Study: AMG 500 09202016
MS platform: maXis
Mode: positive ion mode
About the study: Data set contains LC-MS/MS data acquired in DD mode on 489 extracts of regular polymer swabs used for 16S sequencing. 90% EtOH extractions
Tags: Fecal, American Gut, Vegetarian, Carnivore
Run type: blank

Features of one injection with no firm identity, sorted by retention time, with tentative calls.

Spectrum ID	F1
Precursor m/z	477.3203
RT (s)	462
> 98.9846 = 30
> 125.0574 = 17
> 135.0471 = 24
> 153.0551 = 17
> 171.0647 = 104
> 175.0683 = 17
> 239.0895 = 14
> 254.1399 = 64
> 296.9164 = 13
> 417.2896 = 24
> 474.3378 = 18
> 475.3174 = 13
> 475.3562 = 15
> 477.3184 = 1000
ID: Low-mass fragments fit 153.0551 C8H9O3+.

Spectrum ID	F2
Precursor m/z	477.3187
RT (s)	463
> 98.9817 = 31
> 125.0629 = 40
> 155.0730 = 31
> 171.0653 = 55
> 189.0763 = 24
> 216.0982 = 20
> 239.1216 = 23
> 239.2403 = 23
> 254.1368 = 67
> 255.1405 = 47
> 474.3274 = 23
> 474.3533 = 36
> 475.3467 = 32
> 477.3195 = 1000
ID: Unknown.

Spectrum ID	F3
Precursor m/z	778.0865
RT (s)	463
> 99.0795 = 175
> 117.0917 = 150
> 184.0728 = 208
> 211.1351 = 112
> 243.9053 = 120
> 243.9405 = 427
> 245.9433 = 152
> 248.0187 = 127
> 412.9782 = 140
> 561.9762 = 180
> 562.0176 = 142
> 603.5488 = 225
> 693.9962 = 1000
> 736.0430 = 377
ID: Low-mass fragments fit 117.0917 C6H13O2+.

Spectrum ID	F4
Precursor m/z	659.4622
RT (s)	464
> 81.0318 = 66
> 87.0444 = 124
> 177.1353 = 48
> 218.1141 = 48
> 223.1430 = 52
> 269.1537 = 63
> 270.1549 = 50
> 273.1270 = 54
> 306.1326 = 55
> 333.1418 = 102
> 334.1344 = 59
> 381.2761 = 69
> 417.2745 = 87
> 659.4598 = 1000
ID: Tentative composition C36H64N2NaO7+. This spectrum alone may not be enough to confirm it.
Assigned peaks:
81.0318: C3H6NaO+
87.0444: C4H7O2+
177.1353: C9H18N2Na+
218.1141: C11H17NNaO2+
223.1430: C12H19N2O2+
269.1537: C18H21O2+
270.1549: C10H24NO7+
273.1270: C20H17O+
659.4598: C36H64N2NaO7+ precursor

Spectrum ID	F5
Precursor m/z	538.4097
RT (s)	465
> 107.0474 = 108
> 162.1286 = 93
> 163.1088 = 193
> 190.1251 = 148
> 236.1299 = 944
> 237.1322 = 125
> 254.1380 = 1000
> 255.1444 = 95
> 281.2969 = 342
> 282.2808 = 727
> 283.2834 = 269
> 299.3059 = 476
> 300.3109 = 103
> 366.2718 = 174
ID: Low-mass fragments fit 162.1286 C11H16N+.

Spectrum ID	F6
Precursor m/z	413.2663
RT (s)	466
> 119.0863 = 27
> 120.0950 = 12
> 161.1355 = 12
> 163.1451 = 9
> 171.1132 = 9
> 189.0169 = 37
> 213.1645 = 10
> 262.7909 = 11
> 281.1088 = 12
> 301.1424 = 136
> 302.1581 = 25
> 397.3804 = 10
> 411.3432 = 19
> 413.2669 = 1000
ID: Tentatively Diisooctyl phthalate, CC(C)CCCCCOC(=O)c1ccccc1C(=O)OCCCCCC(C)C or a related isomer (C24H38O4, [M+Na]+). Class: Benzene and substituted derivatives.
Assigned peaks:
119.0863: C9H11+
213.1645: C16H21+
301.1424: C16H22NaO4+ (C8H16 lost)
413.2669: C24H38NaO4+ precursor
Possible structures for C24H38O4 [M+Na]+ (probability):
0.30 Dioctyl Phthalate, CCCCCCCCOC(=O)c1ccccc1C(=O)OCCCCCCCC
0.07 Diisooctyl phthalate, CC(C)CCCCCOC(=O)c1ccccc1C(=O)OCCCCCC(C)C
0.03 CCCCCCC(C)OC(=O)c1ccccc1C(=O)OC(C)CCCCCC
0.60 not listed

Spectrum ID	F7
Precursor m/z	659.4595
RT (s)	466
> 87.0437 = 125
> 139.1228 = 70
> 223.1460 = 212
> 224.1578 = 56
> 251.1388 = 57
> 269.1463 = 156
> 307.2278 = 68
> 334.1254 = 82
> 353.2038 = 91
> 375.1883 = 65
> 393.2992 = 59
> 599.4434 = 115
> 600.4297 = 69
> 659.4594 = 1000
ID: Low-mass fragments fit 139.1228 C8H15N2+, 87.0437 C4H7O2+.

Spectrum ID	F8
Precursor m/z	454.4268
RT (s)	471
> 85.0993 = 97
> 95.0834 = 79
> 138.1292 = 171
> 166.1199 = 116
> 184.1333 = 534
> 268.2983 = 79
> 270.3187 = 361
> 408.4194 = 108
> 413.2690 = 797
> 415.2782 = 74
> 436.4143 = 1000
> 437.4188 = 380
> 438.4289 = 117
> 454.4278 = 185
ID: Losses from the precursor: H2O to 436.4143, CH2O2 to 408.4194.

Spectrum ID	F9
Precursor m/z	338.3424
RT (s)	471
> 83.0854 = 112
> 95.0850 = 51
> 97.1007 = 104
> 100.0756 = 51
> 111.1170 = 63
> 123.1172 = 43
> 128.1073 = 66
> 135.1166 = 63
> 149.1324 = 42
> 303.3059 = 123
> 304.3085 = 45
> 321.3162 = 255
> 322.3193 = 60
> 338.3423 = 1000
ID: Tentatively the lipid FA 22:1 amide (C22H43NO, [M+H]+).
Assigned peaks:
83.0854: C6H11+
95.0850: C7H11+
97.1007: C7H13+
100.0756: C5H10NO+
111.1170: C8H15+
123.1172: C9H15+
128.1073: C7H14NO+
135.1166: C10H15+
149.1324: C11H17+ (C11H27NO lost)
303.3059: C22H39+ (H2O + NH3 lost)
321.3162: C22H41O+ (NH3 lost)
338.3423: C22H44NO+ precursor

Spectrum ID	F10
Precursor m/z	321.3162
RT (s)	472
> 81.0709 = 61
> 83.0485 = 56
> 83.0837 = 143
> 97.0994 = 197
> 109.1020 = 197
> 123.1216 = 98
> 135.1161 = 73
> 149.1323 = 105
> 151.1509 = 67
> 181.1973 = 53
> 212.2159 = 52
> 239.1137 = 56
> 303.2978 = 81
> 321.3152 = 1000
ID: Tentative composition C22H41O+. Another ion of the same compound would help confirm this.

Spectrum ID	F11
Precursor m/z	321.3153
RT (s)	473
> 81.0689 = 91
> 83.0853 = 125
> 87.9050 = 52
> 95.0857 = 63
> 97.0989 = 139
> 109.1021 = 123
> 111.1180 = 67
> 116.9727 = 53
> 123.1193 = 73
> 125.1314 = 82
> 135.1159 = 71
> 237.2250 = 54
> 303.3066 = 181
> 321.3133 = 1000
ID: Ion formula C22H41O+; adduct and structure open.

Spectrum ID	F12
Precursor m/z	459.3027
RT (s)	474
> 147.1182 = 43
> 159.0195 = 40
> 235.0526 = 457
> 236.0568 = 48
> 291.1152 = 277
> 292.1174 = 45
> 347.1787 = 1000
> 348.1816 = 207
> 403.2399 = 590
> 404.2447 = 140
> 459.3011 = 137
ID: C28H44O3P+; most likely C28H43O3P as [M+H]+. No structure assigned.
Assigned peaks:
159.0195: C6H8O3P+
291.1152: C16H20O3P+ (C12H24 lost)
347.1787: C20H28O3P+ (C8H16 lost)
403.2399: C24H36O3P+ (C4H8 lost)
459.3011: C28H44O3P+ precursor
Possible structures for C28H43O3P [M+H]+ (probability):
0.49 bis(2,4-ditert-butylphenyl) hydrogen phosphite, CC(C)(C)c1ccc(OP(O)Oc2ccc(C(C)(C)C)cc2C(C)(C)C)c(C(C)(C)C)c1
0.03 bis(3,5-ditert-butylphenyl) hydrogen phosphite, CC(C)(C)c1cc(OP(O)Oc2cc(C(C)(C)C)cc(C(C)(C)C)c2)cc(C(C)(C)C)c1
0.03 bis(3,4-ditert-butylphenyl) hydrogen phosphite, CC(C)(C)c1ccc(OP(O)Oc2ccc(C(C)(C)C)c(C(C)(C)C)c2)cc1C(C)(C)C
0.45 not listed

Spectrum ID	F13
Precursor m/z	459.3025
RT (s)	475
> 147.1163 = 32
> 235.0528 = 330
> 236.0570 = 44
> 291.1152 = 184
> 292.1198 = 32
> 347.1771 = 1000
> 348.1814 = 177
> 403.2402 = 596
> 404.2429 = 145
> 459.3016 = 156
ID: C28H44O3P+; most likely C28H43O3P as [M+H]+. No structure assigned. Class: Benzene and substituted derivatives.
Assigned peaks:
291.1152: C16H20O3P+ (C12H24 lost)
347.1771: C20H28O3P+ (C8H16 lost)
403.2402: C24H36O3P+ (C4H8 lost)
459.3016: C28H44O3P+ precursor
Possible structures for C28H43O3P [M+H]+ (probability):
0.49 bis(2,4-ditert-butylphenyl) hydrogen phosphite, CC(C)(C)c1ccc(OP(O)Oc2ccc(C(C)(C)C)cc2C(C)(C)C)c(C(C)(C)C)c1
0.03 bis(3,5-ditert-butylphenyl) hydrogen phosphite, CC(C)(C)c1cc(OP(O)Oc2cc(C(C)(C)C)cc(C(C)(C)C)c2)cc(C(C)(C)C)c1
0.03 bis(3,4-ditert-butylphenyl) hydrogen phosphite, CC(C)(C)c1ccc(OP(O)Oc2ccc(C(C)(C)C)c(C(C)(C)C)c2)cc1C(C)(C)C
0.45 not listed

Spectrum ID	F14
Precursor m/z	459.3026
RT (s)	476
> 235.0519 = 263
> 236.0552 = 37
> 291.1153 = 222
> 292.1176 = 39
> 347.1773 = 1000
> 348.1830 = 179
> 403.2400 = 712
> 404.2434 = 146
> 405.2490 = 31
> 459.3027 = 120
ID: C28H44O3P+; most likely C28H43O3P as [M+H]+. No structure assigned.
Assigned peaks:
235.0519: C12H12O3P+
291.1153: C16H20O3P+ (C12H24 lost)
347.1773: C20H28O3P+ (C8H16 lost)
403.2400: C24H36O3P+ (C4H8 lost)
459.3027: C28H44O3P+ precursor
Possible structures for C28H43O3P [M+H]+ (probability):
0.49 bis(2,4-ditert-butylphenyl) hydrogen phosphite, CC(C)(C)c1ccc(OP(O)Oc2ccc(C(C)(C)C)cc2C(C)(C)C)c(C(C)(C)C)c1
0.03 bis(3,5-ditert-butylphenyl) hydrogen phosphite, CC(C)(C)c1cc(OP(O)Oc2cc(C(C)(C)C)cc(C(C)(C)C)c2)cc(C(C)(C)C)c1
0.03 bis(3,4-ditert-butylphenyl) hydrogen phosphite, CC(C)(C)c1ccc(OP(O)Oc2ccc(C(C)(C)C)c(C(C)(C)C)c2)cc1C(C)(C)C
0.45 not listed

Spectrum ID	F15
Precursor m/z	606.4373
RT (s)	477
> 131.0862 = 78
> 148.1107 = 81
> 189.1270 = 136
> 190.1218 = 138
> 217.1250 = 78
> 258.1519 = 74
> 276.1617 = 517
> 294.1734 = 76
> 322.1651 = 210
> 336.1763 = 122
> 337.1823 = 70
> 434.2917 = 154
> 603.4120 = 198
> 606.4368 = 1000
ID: Low-mass fragments fit 131.0862 C10H11+.

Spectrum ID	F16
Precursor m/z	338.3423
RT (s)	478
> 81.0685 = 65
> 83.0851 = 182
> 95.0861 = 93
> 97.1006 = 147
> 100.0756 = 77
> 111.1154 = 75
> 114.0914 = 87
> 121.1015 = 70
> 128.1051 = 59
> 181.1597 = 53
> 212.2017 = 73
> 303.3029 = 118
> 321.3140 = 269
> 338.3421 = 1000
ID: Tentatively the lipid FA 22:1 amide (C22H43NO, [M+H]+).
Assigned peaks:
83.0851: C6H11+
95.0861: C7H11+
97.1006: C7H13+
100.0756: C5H10NO+
114.0914: C6H12NO+
121.1015: C9H13+
212.2017: C13H26NO+ (C9H18 lost)
303.3029: C22H39+ (H2O + NH3 lost)
321.3140: C22H41O+ (NH3 lost)
338.3421: C22H44NO+ precursor

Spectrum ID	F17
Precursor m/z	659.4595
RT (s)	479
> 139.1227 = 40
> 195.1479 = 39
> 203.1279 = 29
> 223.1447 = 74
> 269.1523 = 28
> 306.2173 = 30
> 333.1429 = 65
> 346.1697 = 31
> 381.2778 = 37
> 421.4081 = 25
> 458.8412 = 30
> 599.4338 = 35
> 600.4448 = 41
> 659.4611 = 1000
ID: Tentative composition C36H64N2NaO7+. This spectrum alone may not be enough to confirm it.
Assigned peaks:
139.1227: C8H15N2+
195.1479: C11H19N2O+
203.1279: C10H19O4+
306.2173: C20H29NNa+
381.2778: C24H38NaO2+
659.4611: C36H64N2NaO7+ precursor

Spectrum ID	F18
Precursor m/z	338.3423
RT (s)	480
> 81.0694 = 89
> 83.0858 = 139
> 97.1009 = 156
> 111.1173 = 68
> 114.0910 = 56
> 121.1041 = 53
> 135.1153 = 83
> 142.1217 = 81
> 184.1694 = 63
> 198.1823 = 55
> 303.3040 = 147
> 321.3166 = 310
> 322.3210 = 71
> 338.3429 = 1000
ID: Tentatively the lipid FA 22:1 amide (C22H43NO, [M+H]+).
Assigned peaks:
81.0694: C6H9+
83.0858: C6H11+
97.1009: C7H13+
111.1173: C8H15+
114.0910: C6H12NO+
142.1217: C8H16NO+ (C14H28 lost)
184.1694: C11H22NO+ (C11H22 lost)
303.3040: C22H39+ (H2O + NH3 lost)
321.3166: C22H41O+ (NH3 lost)
338.3429: C22H44NO+ precursor

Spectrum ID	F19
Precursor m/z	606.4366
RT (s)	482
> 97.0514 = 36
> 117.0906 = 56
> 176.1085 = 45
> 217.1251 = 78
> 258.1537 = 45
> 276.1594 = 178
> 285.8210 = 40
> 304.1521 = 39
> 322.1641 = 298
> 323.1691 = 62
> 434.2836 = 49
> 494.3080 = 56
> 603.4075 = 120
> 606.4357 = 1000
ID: Unknown.

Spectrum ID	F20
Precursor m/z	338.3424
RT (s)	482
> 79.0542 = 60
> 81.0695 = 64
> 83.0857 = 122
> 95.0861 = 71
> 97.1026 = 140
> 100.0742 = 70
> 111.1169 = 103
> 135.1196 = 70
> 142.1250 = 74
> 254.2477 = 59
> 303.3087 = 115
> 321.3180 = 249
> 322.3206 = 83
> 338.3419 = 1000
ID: Tentatively the lipid FA 22:1 amide (C22H43NO, [M+H]+).

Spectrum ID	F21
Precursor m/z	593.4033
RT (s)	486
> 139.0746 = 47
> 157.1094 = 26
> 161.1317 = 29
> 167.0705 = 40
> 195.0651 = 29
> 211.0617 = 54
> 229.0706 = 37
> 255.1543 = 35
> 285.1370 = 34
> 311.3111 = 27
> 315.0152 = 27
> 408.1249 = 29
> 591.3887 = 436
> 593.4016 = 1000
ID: Low-mass fragments fit 161.1317 C12H17+.

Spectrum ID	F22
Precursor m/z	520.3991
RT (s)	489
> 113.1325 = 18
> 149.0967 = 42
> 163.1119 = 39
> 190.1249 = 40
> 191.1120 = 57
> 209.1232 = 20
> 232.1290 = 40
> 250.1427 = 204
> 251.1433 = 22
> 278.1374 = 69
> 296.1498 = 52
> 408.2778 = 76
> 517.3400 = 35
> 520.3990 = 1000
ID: Tentative composition C31H54NO5+.
Assigned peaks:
113.1325: C8H17+
149.0967: C10H13O+
163.1119: C11H15O+
250.1427: C14H20NO3+
278.1374: C15H20NO4+
296.1498: C15H22NO5+
520.3990: C31H54NO5+ precursor

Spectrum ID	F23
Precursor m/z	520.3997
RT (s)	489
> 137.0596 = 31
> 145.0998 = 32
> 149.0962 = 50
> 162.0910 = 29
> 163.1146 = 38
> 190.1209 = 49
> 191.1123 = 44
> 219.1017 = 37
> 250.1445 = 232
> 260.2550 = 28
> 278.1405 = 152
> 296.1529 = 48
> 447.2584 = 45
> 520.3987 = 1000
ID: Low-mass fragments fit 149.0962 C10H13O+.

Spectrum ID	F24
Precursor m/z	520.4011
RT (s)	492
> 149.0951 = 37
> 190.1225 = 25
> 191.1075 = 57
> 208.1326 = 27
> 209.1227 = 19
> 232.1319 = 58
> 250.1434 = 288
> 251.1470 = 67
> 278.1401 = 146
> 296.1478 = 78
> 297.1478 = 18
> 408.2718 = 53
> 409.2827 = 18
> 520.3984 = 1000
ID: Ranked ion formulas (unconfirmed): C31H54NO5+ 0.61. Assuming C31H54NO5+: main product ions: 408.2718 C23H38NO5+, 296.1478 C15H22NO5+, 278.1401 C15H20NO4+, 250.1434 C14H20NO3+, 232.1319 C14H18NO2+, 208.1326 C12H18NO2+, 191.1075 C12H15O2+, 190.1225 C12H16NO+, 149.0951 C10H13O+.

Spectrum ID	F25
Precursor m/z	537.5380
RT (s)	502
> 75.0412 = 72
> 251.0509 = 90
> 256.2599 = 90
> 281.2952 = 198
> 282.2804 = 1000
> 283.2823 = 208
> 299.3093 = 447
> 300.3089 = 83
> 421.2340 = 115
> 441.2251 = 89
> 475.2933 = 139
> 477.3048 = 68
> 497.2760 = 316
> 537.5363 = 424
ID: Tentative composition C34H69N2O2+. A better scan would help confirm this.

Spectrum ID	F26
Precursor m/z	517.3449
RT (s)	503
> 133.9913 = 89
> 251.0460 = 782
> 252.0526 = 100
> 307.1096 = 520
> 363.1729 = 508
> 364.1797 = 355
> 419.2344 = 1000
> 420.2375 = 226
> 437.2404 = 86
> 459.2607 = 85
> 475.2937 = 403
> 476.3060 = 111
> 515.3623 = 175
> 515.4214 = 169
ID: Not annotated.

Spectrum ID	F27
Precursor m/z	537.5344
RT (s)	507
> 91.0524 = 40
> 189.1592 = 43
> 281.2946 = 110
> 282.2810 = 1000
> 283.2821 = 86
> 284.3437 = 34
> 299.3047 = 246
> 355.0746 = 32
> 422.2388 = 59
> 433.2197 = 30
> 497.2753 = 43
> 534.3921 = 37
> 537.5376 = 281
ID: Tentative composition C34H69N2O2+.

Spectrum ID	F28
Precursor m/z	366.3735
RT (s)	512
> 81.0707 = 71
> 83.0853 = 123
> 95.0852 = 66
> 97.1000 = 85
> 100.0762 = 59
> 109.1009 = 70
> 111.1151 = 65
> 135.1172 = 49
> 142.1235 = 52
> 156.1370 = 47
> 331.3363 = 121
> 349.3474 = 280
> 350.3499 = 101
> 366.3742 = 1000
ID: Tentatively the lipid FA 24:1 amide (C24H47NO, [M+H]+).
Assigned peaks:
81.0707: C6H9+
83.0853: C6H11+
95.0852: C7H11+
97.1000: C7H13+
100.0762: C5H10NO+
109.1009: C8H13+
135.1172: C10H15+
142.1235: C8H16NO+
156.1370: C9H18NO+
331.3363: C24H43+ (H2O + NH3 lost)
349.3474: C24H45O+ (NH3 lost)
366.3742: C24H48NO+ precursor

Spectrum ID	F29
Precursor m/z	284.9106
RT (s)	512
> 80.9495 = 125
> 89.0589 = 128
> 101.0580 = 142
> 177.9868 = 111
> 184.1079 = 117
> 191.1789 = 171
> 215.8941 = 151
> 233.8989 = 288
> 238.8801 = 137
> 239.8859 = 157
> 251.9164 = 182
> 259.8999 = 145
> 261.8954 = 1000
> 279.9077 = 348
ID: No annotation.
